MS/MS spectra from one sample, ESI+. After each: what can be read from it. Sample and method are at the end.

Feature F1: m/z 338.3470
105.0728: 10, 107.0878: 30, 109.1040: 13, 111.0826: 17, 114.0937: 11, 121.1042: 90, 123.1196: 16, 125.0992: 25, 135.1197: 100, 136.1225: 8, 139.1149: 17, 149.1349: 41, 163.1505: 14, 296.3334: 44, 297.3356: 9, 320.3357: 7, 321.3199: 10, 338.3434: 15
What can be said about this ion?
C22H44NO+; most likely C22H43NO as [M+H]+. No structure assigned. Much of the strong signal is not assigned to this ion. It comes off at 13.1 min.

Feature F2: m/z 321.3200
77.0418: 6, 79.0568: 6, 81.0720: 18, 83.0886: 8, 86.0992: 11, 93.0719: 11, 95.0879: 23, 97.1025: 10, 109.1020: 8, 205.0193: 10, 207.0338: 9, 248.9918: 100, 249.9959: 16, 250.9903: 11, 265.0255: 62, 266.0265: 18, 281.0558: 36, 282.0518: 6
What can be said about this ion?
Fragments with one fitting formula: 109.1020 C8H13+, 97.1025 C7H13+. No confident formula. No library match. It comes off at 13.1 min.

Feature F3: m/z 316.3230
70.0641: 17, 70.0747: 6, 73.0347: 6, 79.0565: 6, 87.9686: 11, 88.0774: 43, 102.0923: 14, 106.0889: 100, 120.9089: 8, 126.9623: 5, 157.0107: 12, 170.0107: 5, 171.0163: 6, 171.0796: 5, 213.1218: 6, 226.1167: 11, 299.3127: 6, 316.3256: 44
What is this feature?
Tentative composition C19H42NO2+. Much of the strong signal is not assigned to this ion. It comes off at 14.2 min.

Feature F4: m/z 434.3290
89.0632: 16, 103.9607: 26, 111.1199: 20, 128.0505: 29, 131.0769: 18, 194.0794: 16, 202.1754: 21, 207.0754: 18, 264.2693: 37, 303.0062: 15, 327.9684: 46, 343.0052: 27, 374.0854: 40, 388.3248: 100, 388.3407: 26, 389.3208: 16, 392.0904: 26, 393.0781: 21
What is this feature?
Tentative composition C26H44NO4+. Much of the strong signal is not assigned to this ion. It comes off at 12.0 min.

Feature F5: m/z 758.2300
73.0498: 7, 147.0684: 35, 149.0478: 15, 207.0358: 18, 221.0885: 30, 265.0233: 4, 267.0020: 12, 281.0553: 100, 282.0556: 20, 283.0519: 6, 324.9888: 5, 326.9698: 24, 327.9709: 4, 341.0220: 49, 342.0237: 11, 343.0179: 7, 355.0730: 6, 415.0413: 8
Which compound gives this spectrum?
Reads as siloxane background ion. A better scan would help confirm this. Estimated probability 0.89. It comes off at 11.8 min.

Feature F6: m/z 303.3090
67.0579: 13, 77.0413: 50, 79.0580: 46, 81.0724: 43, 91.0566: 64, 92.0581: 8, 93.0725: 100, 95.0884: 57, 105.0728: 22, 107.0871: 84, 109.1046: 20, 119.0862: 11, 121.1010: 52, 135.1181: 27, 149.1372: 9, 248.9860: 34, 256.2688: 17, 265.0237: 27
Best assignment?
No confident formula. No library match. It comes off at 13.1 min.

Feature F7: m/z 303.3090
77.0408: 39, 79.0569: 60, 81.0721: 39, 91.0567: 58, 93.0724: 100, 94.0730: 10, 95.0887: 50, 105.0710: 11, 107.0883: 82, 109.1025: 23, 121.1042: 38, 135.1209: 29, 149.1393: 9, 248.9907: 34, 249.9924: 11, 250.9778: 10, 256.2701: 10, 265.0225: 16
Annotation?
No confident formula. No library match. It comes off at 13.1 min.

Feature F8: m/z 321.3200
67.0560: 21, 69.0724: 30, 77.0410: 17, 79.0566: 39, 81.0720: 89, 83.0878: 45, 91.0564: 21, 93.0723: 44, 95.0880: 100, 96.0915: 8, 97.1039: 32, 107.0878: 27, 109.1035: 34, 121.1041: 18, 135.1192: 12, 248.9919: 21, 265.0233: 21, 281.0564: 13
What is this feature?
No confident formula. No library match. It comes off at 13.0 min.

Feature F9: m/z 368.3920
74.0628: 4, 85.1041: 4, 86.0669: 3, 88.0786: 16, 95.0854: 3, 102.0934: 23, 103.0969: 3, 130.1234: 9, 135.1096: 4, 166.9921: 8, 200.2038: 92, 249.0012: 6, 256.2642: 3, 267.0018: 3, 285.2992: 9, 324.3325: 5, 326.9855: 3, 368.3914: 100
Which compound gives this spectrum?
Tentative composition C24H50NO+. Much of the strong signal is not assigned to this ion. It comes off at 14.1 min.

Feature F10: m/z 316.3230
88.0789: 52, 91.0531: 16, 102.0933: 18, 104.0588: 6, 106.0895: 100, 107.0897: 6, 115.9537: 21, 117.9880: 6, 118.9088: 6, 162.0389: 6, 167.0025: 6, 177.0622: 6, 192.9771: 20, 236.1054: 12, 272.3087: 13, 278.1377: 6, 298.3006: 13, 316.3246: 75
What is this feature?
Tentative composition C19H42NO2+. Much of the strong signal is not assigned to this ion. It comes off at 14.1 min.

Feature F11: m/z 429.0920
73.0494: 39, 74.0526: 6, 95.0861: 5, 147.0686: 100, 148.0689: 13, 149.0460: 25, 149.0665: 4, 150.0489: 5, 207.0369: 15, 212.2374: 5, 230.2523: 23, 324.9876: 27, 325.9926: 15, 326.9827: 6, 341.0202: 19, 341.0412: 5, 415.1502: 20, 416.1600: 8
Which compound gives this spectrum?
Reads as siloxane background ion. Estimated probability 0.95. It comes off at 13.4 min.

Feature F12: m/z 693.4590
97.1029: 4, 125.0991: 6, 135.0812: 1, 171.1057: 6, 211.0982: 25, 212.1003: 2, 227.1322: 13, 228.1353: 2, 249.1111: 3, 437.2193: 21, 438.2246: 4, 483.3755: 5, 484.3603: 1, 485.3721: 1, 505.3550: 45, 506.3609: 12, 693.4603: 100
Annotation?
Tentative composition C37H66NaO10+. It comes off at 12.4 min.
Peak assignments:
211.0982 = C11H15O4+
249.1111 = C12H18NaO4+
437.2193 = C21H34NaO8+
693.4603 = C37H66NaO10+ precursor

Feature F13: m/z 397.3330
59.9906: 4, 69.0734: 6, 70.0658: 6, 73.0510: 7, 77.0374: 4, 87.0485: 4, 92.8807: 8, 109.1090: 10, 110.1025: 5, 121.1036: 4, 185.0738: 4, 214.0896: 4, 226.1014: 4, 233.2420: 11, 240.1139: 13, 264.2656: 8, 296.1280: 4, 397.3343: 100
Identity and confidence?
Fragments with one fitting formula: 70.0658 C4H8N+. No confident formula. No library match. It comes off at 12.1 min.

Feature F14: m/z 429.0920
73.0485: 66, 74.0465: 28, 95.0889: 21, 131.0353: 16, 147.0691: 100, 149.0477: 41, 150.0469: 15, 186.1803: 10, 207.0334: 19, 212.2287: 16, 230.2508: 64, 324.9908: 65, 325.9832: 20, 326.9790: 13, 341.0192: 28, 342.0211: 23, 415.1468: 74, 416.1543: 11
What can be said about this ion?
Reads as siloxane background ion. Estimated probability 0.95. It comes off at 13.4 min.

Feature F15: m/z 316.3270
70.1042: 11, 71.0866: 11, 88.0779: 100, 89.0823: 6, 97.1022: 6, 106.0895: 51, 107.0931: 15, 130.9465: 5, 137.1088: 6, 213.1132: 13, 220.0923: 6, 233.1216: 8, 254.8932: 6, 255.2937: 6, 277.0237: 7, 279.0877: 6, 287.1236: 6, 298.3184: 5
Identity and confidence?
Fragments with one fitting formula: 97.1022 C7H13+, 71.0866 C5H11+. No confident formula. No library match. It comes off at 14.2 min.

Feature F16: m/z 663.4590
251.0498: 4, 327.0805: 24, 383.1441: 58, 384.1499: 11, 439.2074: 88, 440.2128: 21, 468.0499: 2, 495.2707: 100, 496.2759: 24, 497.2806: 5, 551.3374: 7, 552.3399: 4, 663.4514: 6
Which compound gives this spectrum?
Likely Tris(2,4-di-tert-butylphenyl)phosphate, CC(C)(C)c1ccc(OP(=O)(Oc2ccc(C(C)(C)C)cc2C(C)(C)C)Oc2ccc(C(C)(C)C)cc2C(C)(C)C)c(C(C)(C)C)c1 (C42H63O4P, [M+H]+). Likely class: Organic phosphoric acids and derivatives. Estimated probability 0.80. It comes off at 14.1 min.
Peak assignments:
327.0805 = C18H16O4P+
383.1441 = C22H24O4P+
439.2074 = C26H32O4P+
495.2707 = C30H40O4P+
663.4514 = C42H64O4P+ precursor
Chance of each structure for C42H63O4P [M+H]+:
Tris(2,4-di-tert-butylphenyl)phosphate, CC(C)(C)c1ccc(OP(=O)(Oc2ccc(C(C)(C)C)cc2C(C)(C)C)Oc2ccc(C(C)(C)C)cc2C(C)(C)C)c(C(C)(C)C)c1 (0.80)
something else (0.20)

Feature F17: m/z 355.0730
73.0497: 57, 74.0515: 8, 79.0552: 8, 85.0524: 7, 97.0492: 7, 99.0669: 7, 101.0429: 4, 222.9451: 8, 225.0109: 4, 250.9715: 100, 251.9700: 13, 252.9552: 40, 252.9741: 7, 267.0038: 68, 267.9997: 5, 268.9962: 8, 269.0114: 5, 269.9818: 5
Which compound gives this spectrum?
Fragments with one fitting formula: 99.0669 C3H7N4+, 79.0552 C6H7+. No confident formula. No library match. It comes off at 12.2 min.

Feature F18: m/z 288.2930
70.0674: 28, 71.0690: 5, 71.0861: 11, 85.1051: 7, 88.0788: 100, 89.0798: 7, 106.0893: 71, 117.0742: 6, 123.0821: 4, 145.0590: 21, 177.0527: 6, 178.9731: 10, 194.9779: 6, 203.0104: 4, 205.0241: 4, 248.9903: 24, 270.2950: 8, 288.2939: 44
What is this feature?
Tentative composition C17H38NO2+. Much of the strong signal is not assigned to this ion. It comes off at 11.9 min.

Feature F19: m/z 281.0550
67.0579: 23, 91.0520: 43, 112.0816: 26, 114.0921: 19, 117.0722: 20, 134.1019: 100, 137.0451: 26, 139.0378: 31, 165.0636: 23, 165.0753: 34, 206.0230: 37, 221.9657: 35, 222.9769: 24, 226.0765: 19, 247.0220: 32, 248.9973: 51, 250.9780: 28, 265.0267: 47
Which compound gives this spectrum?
Precursor loses C2H5NO2 to 206.0230. Fragments with one fitting formula: 114.0921 C6H12NO+. No confident formula. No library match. It comes off at 12.5 min.

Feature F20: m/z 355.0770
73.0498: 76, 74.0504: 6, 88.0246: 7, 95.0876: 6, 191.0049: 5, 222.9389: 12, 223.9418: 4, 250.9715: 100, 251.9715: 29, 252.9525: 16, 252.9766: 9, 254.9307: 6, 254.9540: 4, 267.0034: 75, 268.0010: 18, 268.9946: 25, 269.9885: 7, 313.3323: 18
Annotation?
Reads as inorganic or metal-containing ion. Estimated probability 0.80. It comes off at 13.2 min.

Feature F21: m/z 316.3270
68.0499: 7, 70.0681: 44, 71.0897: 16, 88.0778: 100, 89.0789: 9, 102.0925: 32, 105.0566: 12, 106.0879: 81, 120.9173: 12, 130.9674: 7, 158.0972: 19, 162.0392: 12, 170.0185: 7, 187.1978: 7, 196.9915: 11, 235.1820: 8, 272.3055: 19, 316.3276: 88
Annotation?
Fragments with one fitting formula: 102.0925 C5H12NO+, 68.0499 C4H6N+. No confident formula. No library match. It comes off at 14.1 min.

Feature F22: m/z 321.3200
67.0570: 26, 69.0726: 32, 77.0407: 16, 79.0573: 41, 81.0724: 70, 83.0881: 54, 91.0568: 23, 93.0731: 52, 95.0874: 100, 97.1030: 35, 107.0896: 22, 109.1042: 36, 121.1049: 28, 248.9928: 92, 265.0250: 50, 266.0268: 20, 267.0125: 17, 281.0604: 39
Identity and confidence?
No confident formula. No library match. It comes off at 13.0 min.

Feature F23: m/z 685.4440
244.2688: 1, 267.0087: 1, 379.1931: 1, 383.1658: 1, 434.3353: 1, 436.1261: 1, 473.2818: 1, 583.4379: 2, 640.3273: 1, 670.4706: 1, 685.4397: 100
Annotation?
Tentative composition C42H63NaO4P+. This ion alone may not settle the call. It comes off at 14.0 min.

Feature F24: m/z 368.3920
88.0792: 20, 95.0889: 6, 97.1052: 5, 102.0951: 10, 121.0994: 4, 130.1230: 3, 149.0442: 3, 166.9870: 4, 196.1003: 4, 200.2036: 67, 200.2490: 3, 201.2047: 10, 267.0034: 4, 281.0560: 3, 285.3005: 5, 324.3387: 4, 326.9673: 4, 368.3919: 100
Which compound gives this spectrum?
Tentative composition C24H50NO+. It comes off at 14.1 min.

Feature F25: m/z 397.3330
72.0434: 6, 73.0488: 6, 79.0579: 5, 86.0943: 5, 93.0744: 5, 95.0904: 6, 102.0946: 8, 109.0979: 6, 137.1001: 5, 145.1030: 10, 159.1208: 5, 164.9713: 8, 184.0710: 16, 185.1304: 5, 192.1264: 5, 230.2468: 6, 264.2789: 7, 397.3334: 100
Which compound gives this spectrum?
No confident formula. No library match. It comes off at 12.1 min.

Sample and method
Acquired on: Xevo G2 Q-Tof
Preparation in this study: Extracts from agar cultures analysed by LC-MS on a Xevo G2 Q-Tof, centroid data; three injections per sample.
Medium: PDA
Run type: medium control
Project: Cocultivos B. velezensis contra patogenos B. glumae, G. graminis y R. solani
